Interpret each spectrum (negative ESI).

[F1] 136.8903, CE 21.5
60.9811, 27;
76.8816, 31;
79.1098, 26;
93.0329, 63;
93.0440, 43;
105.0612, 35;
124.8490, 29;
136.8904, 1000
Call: Reads as inorganic or metal-containing ion. A better scan would help confirm this. Confidence 0.78. RT 40.6 min.

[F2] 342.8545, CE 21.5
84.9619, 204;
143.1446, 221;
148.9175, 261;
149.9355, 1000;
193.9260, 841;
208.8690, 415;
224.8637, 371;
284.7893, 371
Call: Reads as inorganic or metal-containing ion. Confidence 0.80. RT 40.6 min.

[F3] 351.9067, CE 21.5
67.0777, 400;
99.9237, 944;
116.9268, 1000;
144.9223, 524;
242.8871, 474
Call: Reads as inorganic or metal-containing ion. Confidence 0.65. RT 40.6 min.

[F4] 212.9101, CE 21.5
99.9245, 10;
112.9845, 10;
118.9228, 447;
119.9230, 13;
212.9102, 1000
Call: Reads as inorganic or metal-containing ion. Confidence 0.80. RT 40.6 min.

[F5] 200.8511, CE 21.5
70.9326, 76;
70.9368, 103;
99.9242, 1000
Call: Reads as inorganic or metal-containing ion. A better scan would help confirm this. Confidence 0.78. The spectrum may be mixed. RT 40.6 min.

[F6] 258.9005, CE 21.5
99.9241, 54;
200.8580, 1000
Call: Reads as inorganic or metal-containing ion. A better scan would help confirm this. Confidence 0.78. RT 40.6 min.

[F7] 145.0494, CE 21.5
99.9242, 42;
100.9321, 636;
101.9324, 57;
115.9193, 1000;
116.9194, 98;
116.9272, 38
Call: Reads as inorganic or metal-containing ion. Confidence 0.80. The spectrum may be mixed. RT 40.6 min.

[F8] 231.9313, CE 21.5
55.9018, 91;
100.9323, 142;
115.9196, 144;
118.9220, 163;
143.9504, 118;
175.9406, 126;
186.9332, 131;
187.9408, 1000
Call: Reads as inorganic or metal-containing ion. Confidence 0.80. RT 40.6 min.

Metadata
Organism or sample type: Solanum lycopersicum
Acquired on: Thermo Q Exactive Plus Orbitrap
Preparation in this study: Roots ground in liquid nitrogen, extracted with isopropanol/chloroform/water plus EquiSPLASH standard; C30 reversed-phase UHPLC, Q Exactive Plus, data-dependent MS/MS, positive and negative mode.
Sample metadata: extract: isopropanol/chloroform/methanol lipid extraction; treatment: hypoxia (48 h waterlogging); material: roots; method: C30 reversed phase, negative mode; strain: Moneymaker
Title: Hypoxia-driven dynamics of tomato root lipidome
